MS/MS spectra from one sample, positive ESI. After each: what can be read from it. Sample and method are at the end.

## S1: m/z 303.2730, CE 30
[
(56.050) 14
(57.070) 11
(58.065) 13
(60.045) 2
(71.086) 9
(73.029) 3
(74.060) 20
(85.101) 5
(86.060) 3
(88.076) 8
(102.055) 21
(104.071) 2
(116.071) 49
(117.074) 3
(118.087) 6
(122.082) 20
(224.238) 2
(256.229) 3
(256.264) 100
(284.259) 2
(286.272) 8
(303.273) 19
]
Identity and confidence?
Likely formula C17H35NO3 ([M+H]+, ion C17H36NO3+). The selected precursor is its M+1 isotope peak. Retention 5.4 min.

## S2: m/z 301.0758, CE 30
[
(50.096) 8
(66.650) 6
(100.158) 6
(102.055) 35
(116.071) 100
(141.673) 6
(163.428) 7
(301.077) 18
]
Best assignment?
Best ion formula, uncertain: C18H15NaOP+. This ion alone may not settle the call. Some main peaks are unassigned, so the spectrum may be mixed. Retention 5.4 min.

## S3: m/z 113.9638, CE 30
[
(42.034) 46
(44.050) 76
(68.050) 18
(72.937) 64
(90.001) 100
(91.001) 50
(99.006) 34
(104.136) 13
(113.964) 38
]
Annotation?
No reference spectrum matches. No confident formula. Retention 5.4 min.

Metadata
Species: Thermus thermophilus
MS platform: Thermo Orbitrap Exploris 120
Material: sterilized milk culture
Method: positive ion mode
Treatment: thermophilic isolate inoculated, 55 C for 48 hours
Strain: isolate AR1
Group: thermophile
This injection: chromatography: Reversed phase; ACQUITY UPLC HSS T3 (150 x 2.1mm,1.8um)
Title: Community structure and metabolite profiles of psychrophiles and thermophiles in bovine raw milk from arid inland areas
